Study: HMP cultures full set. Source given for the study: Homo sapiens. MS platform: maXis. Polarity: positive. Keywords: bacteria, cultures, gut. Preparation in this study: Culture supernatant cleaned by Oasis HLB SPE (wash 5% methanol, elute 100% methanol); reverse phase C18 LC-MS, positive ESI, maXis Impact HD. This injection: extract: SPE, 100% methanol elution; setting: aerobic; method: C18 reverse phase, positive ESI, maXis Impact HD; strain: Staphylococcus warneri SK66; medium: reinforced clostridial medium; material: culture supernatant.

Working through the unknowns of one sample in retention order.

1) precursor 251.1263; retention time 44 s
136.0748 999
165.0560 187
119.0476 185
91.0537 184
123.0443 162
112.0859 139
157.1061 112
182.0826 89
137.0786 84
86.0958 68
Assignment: Low-mass fragments fit 91.0537 C7H7+, 86.0958 C5H12N+. Commonly read as 91.0537 (benzyl or tropylium), though other structures fit.

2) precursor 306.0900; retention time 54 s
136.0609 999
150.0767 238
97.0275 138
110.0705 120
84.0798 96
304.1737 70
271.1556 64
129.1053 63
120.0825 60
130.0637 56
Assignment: Low-mass fragments fit 150.0767 C6H8N5+, 136.0609 C5H6N5+, 110.0705 C5H8N3+. Commonly read as 136.0609 (protonated adenine), though other structures fit.

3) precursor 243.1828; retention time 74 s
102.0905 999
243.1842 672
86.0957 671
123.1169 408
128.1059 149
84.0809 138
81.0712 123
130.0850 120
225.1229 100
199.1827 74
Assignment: Low-mass fragments fit 123.1169 C9H15+, 86.0957 C5H12N+, 84.0809 C5H10N+. Commonly read as 86.0957 (leucine or isoleucine immonium), though other structures fit.

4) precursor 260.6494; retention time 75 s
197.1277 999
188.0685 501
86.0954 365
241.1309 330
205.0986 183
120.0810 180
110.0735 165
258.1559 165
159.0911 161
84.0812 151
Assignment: Not annotated.

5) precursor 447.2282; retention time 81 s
183.1502 999
247.1105 613 C10H19N2O3S+
104.0528 586 C4H10NS+
203.1023 453 C8H15N2O4+
116.0702 447 C5H10NO2+
110.0713 390 C5H8N3+
316.1323 380 C13H22N3O4S+ loss of C6H13NO2
447.2263 358 precursor
211.1449 339
185.0937 269 C11H11N3+•
Assignment: Ion C19H35N4O6S+, likely [M+H]+ of C19H34N4O6S; structure open.

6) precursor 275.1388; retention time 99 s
188.0710 999 C11H10NO2+ loss of C4H9NO
146.0599 509 C9H8NO+ loss of C6H11NO2
118.0658 229
132.0802 215 C9H10N+ loss of C6H9NO3
144.0804 207 C10H10N+ loss of C5H9NO3
86.0964 145 C5H12N+ loss of C10H7NO3
84.0808 138 C5H10N+ loss of C10H9NO3
275.1398 125 precursor
229.1329 97 C14H17N2O+ loss of CH2O2
130.0657 88
Assignment: Ion C15H19N2O3+, likely [M+H]+ of C15H18N2O3; structure open. A better scan would help confirm this.
Candidates for C15H18N2O3 [M+H]+, with the chance of each: 3-(1H-indol-3-yl)-2-(2-methylpropanamido)propanoic acid, CC(C)C(=O)NC(Cc1c[nH]c2ccccc12)C(=O)O, p=0.34; none of these, p=0.66

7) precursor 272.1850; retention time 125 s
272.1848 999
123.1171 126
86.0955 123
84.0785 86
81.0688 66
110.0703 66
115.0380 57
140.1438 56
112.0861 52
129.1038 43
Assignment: Tentative composition C14H26NO4+.

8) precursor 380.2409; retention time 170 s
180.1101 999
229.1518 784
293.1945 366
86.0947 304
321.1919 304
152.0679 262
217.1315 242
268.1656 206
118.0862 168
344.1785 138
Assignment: Low-mass fragments fit 118.0862 C5H12NO2+.
